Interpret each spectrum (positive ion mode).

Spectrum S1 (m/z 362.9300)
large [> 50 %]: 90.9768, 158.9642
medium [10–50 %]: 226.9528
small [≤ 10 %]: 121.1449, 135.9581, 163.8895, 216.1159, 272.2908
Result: Reads as salt cluster ion (C2H9O10SNa6+). Confidence 0.97. It comes off at 399 s.

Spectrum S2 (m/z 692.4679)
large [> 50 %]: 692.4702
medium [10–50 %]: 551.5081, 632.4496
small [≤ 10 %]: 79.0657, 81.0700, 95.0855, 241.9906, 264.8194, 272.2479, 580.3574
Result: Ion C37H67NNaO9+, likely [M+Na]+ of C37H67NO9; structure open. A better scan would help confirm this. Confidence 0.74. It comes off at 360 s.
Annotated peaks: 692.4702 C37H67NNaO9+ precursor; 632.4496 C35H63NNaO7+; 580.3574 C30H53NaO9+•; 241.9906 C6H5NNaO8+; 95.0855 C7H11+; 81.0700 C6H9+

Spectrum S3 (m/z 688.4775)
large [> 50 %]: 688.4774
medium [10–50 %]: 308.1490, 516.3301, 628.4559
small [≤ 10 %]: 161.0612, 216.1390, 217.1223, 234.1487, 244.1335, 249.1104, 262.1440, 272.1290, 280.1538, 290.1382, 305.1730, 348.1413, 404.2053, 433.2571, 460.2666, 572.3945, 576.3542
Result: Tentative formulas, best first: C38H67NNaO8+ 0.08. Precursor loses C2H4O2 to 628.4559. It comes off at 363 s.

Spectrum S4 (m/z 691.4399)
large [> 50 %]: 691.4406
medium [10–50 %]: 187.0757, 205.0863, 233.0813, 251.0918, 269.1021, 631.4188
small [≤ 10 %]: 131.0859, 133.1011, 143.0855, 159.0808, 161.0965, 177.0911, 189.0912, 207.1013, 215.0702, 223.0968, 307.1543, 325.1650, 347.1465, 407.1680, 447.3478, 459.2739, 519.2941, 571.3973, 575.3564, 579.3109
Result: Tentative formulas, best first: C39H63O10+ 0.15. Precursor loses C2H4O2 to 631.4188. Small ions: 131.0859 C10H11+. It comes off at 363 s.

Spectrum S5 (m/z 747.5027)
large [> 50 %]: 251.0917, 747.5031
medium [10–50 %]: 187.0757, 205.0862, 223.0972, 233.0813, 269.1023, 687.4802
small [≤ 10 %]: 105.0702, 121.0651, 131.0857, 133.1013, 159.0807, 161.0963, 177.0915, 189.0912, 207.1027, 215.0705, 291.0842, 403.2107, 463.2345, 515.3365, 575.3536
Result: Tentative formulas, best first: C36H76O13P+ 0.11. Precursor loses C2H4O2 to 687.4802. Small ions: 133.1013 C10H13+, 131.0857 C10H11+, 121.0651 C8H9O+, 105.0702 C8H9+. It comes off at 392 s.

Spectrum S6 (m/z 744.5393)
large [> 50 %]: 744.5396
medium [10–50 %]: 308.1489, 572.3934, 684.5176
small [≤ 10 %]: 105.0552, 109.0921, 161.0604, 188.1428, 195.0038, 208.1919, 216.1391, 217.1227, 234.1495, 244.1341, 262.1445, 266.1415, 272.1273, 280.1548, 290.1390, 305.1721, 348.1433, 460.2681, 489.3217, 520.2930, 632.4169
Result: Tentative formulas, best first: C44H74NO8+ 0.21. Precursor loses C2H4O2 to 684.5176. It comes off at 394 s.

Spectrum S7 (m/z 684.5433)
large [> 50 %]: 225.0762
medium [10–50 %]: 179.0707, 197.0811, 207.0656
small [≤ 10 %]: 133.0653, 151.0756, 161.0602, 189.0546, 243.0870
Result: Ion C39H74NO8+, likely [M+NH4]+ of C39H70O8; structure open. Confidence 0.78. It comes off at 400 s.
Annotated peaks: 243.0870 C11H15O6+; 225.0762 C11H13O5+; 207.0656 C11H11O4+; 197.0811 C10H13O4+; 179.0707 C10H11O3+; 161.0602 C10H9O2+; 151.0756 C9H11O2+

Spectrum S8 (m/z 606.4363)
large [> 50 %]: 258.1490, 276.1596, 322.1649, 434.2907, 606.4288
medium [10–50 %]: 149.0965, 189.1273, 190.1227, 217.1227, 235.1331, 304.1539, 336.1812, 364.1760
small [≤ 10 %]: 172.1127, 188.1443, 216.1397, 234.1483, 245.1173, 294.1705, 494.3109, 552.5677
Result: Tentative formulas, best first: C35H60NO7+ 0.74. Under C35H60NO7+: fragment formulas: 494.3109 C27H44NO7+, 434.2907 C25H40NO5+, 364.1760 C19H26NO6+, 336.1812 C18H26NO5+, 322.1649 C17H24NO5+, 304.1539 C17H22NO4+, 276.1596 C16H22NO3+, 258.1490 C16H20NO2+, 235.1331 C14H19O3+, 234.1483 C14H20NO2+, 217.1227 C14H17O2+, 190.1227 C12H16NO+, 189.1273 C13H17O+, 188.1443 C13H18N+, 172.1127 C12H14N+, 149.0965 C10H13O+. It comes off at 364 s.

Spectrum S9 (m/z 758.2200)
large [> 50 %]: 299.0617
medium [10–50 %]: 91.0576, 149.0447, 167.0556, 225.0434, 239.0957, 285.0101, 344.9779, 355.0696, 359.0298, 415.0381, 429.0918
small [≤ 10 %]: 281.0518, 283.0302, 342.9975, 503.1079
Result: Reads as siloxane background ion. Confidence 0.95. It comes off at 396 s.

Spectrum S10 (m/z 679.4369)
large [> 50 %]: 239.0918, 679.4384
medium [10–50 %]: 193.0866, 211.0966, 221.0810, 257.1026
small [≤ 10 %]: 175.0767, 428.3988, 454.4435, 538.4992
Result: Best ion formula, uncertain: C36H64NaO10+. Confidence 0.54. It comes off at 361 s.
Annotated peaks: 679.4384 C36H64NaO10+ precursor; 257.1026 C12H17O6+; 239.0918 C12H15O5+; 221.0810 C12H13O4+; 211.0966 C11H15O4+; 193.0866 C11H13O3+

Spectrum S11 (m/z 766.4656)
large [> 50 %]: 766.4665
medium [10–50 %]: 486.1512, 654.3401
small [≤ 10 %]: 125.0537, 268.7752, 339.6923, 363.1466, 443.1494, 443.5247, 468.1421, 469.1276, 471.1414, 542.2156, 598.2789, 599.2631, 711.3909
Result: Likely Iscotrizinol, CCCCC(CC)COC(=O)c1ccc(Nc2nc(Nc3ccc(C(=O)NC(C)(C)C)cc3)nc(Nc3ccc(C(=O)OCC(CC)CCCC)cc3)n2)cc1 (C44H59N7O5, [M+H]+). Confidence 0.84. It comes off at 373 s.
Annotated peaks: 766.4665 C44H60N7O5+ precursor; 654.3401 C36H44N7O5+; 598.2789 C32H36N7O5+; 542.2156 C28H28N7O5+; 486.1512 C24H20N7O5+; 471.1414 C24H19N6O5+; 469.1276 C24H17N6O5+; 468.1421 C24H18N7O4+; 363.1466 C20H19N4O3+
Ranked candidates for C44H59N7O5 [M+H]+: Iscotrizinol, CCCCC(CC)COC(=O)c1ccc(Nc2nc(Nc3ccc(C(=O)NC(C)(C)C)cc3)nc(Nc3ccc(C(=O)OCC(CC)CCCC)cc3)n2)cc1, p=84%; other, p=16%

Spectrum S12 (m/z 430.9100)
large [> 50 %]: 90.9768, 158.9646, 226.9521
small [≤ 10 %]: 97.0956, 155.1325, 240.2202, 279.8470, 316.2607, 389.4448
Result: Reads as inorganic or metal-containing ion. Confidence 0.80. It comes off at 389 s.

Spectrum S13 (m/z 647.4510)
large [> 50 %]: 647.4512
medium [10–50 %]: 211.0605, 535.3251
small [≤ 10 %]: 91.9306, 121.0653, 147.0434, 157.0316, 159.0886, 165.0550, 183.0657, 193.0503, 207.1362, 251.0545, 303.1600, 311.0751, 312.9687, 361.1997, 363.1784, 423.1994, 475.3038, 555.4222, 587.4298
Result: Ion C36H64NaO8+, likely [M+Na]+ of C36H64O8; structure open. Confidence 0.85. It comes off at 395 s.
Annotated peaks: 647.4512 C36H64NaO8+ precursor; 587.4298 C34H60NaO6+; 555.4222 C30H60NaO7+; 535.3251 C28H48NaO8+; 475.3038 C26H44NaO6+; 423.1994 C20H32NaO8+; 363.1784 C18H28NaO6+; 361.1997 C19H30NaO5+; 303.1600 C18H23O4+; 211.0605 C10H11O5+; 207.1362 C11H20NaO2+; 193.0503 C10H9O4+; 183.0657 C9H11O4+; 165.0550 C9H9O3+; 121.0653 C8H9O+

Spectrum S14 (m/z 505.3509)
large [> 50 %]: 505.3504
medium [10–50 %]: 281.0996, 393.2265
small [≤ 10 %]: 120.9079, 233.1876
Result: Best ion formula, uncertain: C28H50NaO6+. Confidence 0.83. It comes off at 369 s.
Annotated peaks: 505.3504 C28H50NaO6+ precursor; 393.2265 C20H34NaO6+; 281.0996 C12H18NaO6+; 233.1876 C14H26NaO+
Ranked candidates for C28H50O6 [M+Na]+: CCCCC(CC)COC(=O)C(=O)CC(C(=O)C(=O)OCC(CC)CCCC)C(C)(C)C(C)C, p=24%; CCCCC(CC)COC(=O)C(=O)CC(C(=O)C(=O)OCC(CC)CCCC)C(C)(C)CCC, p=3%; other, p=73%

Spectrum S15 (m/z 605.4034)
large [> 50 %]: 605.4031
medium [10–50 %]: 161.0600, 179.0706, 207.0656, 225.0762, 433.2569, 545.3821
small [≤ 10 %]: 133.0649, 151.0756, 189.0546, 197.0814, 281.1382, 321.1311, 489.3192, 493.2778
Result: Best ion formula, uncertain: C33H58NaO8+. Confidence 0.67. It comes off at 368 s.
Annotated peaks: 605.4031 C33H58NaO8+ precursor; 545.3821 C31H54NaO6+; 493.2778 C25H42NaO8+; 489.3192 C27H46NaO6+; 433.2569 C23H38NaO6+; 321.1311 C15H22NaO6+; 281.1382 C15H21O5+; 225.0762 C11H13O5+; 207.0656 C11H11O4+; 197.0814 C10H13O4+; 189.0546 C11H9O3+; 179.0706 C10H11O3+; 161.0600 C10H9O2+; 151.0756 C9H11O2+; 133.0649 C9H9O+

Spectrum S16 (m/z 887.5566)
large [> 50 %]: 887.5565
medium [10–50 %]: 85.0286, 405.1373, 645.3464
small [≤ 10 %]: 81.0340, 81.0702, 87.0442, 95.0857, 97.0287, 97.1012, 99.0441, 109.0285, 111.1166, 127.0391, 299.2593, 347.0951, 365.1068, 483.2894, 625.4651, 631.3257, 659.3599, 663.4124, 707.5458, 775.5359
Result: Small ions: 127.0391 C6H7O3+, 99.0441 C5H7O2+, 97.0287 C5H5O2+, 85.0286 C4H5O2+. It comes off at 395 s.

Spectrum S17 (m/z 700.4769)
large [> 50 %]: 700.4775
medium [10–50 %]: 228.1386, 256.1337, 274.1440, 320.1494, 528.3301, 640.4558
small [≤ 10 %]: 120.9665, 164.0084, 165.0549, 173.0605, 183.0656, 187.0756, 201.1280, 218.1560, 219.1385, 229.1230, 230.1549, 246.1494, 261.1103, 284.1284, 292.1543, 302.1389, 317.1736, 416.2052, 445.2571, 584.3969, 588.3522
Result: Tentative formulas, best first: C34H71NO11P+ 0.28; C39H67NNaO8+ 0.15; C41H66NO8+ 0.11. Precursor loses C2H4O2 to 640.4558. It comes off at 368 s.

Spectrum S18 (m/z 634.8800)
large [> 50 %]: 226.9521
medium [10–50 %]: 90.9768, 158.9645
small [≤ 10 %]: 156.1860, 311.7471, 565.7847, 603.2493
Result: Reads as inorganic or metal-containing ion. Confidence 0.80. It comes off at 398 s.

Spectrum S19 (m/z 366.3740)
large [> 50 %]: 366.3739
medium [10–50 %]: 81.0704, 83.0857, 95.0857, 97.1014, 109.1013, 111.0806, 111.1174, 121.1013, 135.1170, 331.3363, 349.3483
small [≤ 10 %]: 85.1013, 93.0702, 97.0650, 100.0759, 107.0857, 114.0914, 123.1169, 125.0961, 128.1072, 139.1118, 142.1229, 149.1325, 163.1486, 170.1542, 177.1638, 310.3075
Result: Ion C24H48NO+, likely [M+H]+ of C24H47NO; structure open. Confidence 0.86. It comes off at 396 s.
Annotated peaks: 366.3739 C24H48NO+ precursor; 349.3483 C24H45O+; 331.3363 C24H43+; 177.1638 C13H21+; 170.1542 C10H20NO+; 163.1486 C12H19+; 149.1325 C11H17+; 142.1229 C8H16NO+; 139.1118 C9H15O+; 135.1170 C10H15+; 128.1072 C7H14NO+; 125.0961 C8H13O+; 123.1169 C9H15+; 121.1013 C9H13+; 114.0914 C6H12NO+; 111.1174 C8H15+; 111.0806 C7H11O+; 109.1013 C8H13+; 107.0857 C8H11+; 100.0759 C5H10NO+; 97.1014 C7H13+; 97.0650 C6H9O+; 95.0857 C7H11+; 93.0702 C7H9+; 85.1013 C6H13+; 83.0857 C6H11+; 81.0704 C6H9+

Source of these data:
Organism: Bacillus subtilis
Mass spectrometer: Q Exactive
Medium: LB
Material: whole cells
Project: Bacilus subtilis fungus interaction II
